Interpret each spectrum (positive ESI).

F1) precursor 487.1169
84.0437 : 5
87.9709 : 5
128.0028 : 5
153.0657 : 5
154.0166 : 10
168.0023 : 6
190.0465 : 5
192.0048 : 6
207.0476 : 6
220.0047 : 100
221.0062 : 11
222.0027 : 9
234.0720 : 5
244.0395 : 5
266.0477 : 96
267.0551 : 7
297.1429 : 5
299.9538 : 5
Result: Formula candidates: C23H23N2O8S+ (score 0.11, explains 93%). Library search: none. Retention time: 3.1 min.

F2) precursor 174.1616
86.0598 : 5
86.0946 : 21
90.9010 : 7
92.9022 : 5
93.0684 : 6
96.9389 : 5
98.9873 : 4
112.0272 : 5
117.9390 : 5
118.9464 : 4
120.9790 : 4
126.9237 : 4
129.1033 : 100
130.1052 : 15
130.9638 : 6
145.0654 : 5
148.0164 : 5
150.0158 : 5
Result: Best ion formula, uncertain: C8H20N3O+. A better scan would help confirm this. Retention time: 3.9 min.
Assigned peaks: 86.0598 = C4H8NO+ | 129.1033 = C6H13N2O+
Chance of each structure for C8H19N3O [M+H]+: 0.16 1-[3-(dimethylamino)propyl]-3-ethylurea, CCNC(=O)NCCCN(C)C | 0.84 none of these

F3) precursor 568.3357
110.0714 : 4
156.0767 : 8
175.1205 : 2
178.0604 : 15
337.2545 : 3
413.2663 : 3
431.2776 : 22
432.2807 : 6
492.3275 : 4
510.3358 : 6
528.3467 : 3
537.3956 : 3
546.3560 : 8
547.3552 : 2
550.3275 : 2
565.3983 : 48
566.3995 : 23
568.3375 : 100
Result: Ion formula C30H47N3NaO6+; adduct and structure open. Retention time: 3.7 min.

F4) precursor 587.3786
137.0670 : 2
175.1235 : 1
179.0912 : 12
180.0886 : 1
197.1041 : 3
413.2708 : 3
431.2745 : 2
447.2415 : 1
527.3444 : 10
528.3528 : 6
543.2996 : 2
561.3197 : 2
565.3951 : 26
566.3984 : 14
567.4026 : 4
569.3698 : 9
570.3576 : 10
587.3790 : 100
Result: Likely formula C30H52N4O6 ([M+Na]+, ion C30H52N4NaO6+). Retention time: 3.7 min.

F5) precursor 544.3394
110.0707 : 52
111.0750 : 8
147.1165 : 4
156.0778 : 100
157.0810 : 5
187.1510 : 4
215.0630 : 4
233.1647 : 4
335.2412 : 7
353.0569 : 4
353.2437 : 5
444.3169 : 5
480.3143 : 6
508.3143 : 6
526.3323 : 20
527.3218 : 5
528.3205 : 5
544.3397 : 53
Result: Likely formula C30H45N3O6 ([M+H]+, ion C30H46N3O6+). Class: Steroids and steroid derivatives. Retention time: 3.3 min.
Assigned peaks: 156.0778 = C6H10N3O2+ | 187.1510 = C14H19+ | 335.2412 = C24H31O+ | 353.2437 = C19H33N2O4+ | 444.3169 = C27H42NO4+ | 526.3323 = C30H44N3O5+ | 544.3397 = C30H46N3O6+ (precursor)
Chance of each structure for C30H45N3O6 [M+H]+: 0.14 CC(CCC(=O)NC(Cc1cnc[nH]1)C(=O)O)C1CCC2C3C(=O)C(O)C4CC(O)CCC4(C)C3CCC12C (in silico) | 0.03 CC(CCC(=O)NC(Cc1cnc[nH]1)C(=O)O)C1CCC2C3CC(=O)C4CC(O)C(O)CC4(C)C3CCC12C (in silico) | 0.83 none of these

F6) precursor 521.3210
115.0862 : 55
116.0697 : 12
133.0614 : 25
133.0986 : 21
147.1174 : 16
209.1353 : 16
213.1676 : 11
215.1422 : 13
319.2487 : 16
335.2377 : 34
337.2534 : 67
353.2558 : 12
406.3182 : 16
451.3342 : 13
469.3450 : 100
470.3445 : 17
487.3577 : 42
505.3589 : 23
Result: Best ion formula, uncertain: C28H45N2O7+. A better scan would help confirm this. Retention time: 4.0 min.
Assigned peaks: 115.0862 = C5H11N2O+ | 133.0614 = C4H9N2O3+ | 133.0986 = C5H13N2O2+ | 147.1174 = C11H15+ | 209.1353 = C16H17+ | 215.1422 = C10H19N2O3+ | 319.2487 = C17H35O5+ | 335.2377 = C19H31N2O3+ | 353.2558 = C17H37O7+

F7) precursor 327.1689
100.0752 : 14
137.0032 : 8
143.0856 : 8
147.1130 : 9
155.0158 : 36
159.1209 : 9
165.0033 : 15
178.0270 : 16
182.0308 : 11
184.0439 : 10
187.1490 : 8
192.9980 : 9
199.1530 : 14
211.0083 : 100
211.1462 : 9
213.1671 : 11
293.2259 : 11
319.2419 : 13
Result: Small ions: 147.1130 C6H15N2O2+. No formula scored well. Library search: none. Retention time: 3.9 min.

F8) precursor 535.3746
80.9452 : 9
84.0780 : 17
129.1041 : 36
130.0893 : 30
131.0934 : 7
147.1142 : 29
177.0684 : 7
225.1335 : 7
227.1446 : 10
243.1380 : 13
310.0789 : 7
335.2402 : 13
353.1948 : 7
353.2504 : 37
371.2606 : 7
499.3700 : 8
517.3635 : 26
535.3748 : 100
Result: Ion formula C30H51N2O6+; adduct and structure open. Retention time: 3.4 min.

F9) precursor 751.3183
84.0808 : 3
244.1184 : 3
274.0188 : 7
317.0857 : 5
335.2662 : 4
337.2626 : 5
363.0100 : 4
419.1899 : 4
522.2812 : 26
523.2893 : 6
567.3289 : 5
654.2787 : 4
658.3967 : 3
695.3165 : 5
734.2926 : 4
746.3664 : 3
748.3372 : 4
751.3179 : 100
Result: Losses from the precursor: NH3 to 734.2926. Small ions: 84.0808 C5H10N+. Formula candidates: C38H47N4O12+ (score 0.09, explains 75%). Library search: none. Retention time: 3.9 min.

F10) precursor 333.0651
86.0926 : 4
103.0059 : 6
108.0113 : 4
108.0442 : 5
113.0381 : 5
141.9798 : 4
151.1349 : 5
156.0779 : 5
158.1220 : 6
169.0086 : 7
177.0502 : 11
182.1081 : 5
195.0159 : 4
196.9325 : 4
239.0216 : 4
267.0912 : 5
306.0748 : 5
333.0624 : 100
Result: Tentatively Sulfadimethoxine, COc1cc(NS(=O)(=O)c2ccc(N)cc2)nc(OC)n1 or a related isomer (C12H14N4O4S, [M+Na]+). This ion alone may not settle the call. Retention time: 3.6 min.
Assigned peaks: 108.0113 = C2H6NO2S+ | 156.0779 = C6H10N3O2+ | 177.0502 = C9H9N2S+ | 239.0216 = C6H8N4NaO3S+ | 333.0624 = C12H14N4NaO4S+ (precursor)

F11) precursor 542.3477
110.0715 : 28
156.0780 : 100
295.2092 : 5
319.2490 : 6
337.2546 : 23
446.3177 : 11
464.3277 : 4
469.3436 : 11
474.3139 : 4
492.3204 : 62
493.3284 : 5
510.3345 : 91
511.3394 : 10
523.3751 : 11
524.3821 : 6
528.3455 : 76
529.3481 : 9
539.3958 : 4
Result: Best ion formula, uncertain: C30H49NNaO6+. This ion alone may not settle the call. Retention time: 3.8 min.

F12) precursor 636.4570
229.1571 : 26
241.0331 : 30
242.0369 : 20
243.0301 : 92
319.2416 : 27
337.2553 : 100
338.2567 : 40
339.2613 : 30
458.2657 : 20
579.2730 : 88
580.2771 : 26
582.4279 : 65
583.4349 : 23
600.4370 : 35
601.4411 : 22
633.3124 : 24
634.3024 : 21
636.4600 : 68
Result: Losses from the precursor: 2 H2O to 600.4370, 3 H2O to 582.4279. No formula scored well. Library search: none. Retention time: 3.9 min.

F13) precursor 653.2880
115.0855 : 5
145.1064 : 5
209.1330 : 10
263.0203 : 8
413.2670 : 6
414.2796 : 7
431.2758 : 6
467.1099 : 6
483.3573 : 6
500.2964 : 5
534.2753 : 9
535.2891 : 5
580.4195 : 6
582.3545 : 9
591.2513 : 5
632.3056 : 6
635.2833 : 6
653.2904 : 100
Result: Best ion formula, uncertain: C30H50N2NaO8S2+. This ion alone may not settle the call. Retention time: 3.9 min.
Assigned peaks: 145.1064 = C8H17S+ | 483.3573 = C28H48N2NaO3+ | 591.2513 = C29H44NaO7S2+ | 635.2833 = C30H48N2NaO7S2+ | 653.2904 = C30H50N2NaO8S2+ (precursor)

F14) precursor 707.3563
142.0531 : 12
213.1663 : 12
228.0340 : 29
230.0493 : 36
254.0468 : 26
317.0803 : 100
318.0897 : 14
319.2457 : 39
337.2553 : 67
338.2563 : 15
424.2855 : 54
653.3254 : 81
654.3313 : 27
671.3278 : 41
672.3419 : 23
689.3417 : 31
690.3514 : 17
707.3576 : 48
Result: Best ion formula, uncertain: C36H55N2O10S+. Class: Steroids and steroid derivatives. Retention time: 3.8 min.
Assigned peaks: 213.1663 = C16H21+ | 228.0340 = C9H10NO4S+ | 230.0493 = C9H12NO4S+ | 254.0468 = C14H8NO4+ | 318.0897 = C9H20NO9S+ | 653.3254 = C36H49N2O7S+ | 707.3576 = C36H55N2O10S+ (precursor)

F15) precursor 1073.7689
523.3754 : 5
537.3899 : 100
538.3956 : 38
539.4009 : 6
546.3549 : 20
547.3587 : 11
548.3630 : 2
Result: Best ion formula, uncertain: C60H105N4O12+. Some main peaks are unassigned, so the spectrum may be mixed. Retention time: 3.7 min.

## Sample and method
Instrument: maXis
Sample metadata: material: synthetic conjugated bile acid mixture (bile acids CA, CDCA, DCA, HDCA, UDCA, muricholic acids with amino acids); method: maXis Q-ToF LC-MS/MS; run type: standard
Dataset: Synthetic Conjugated Bile Acid Mixtures qtof
Tags: bile acids, synthesis, standards
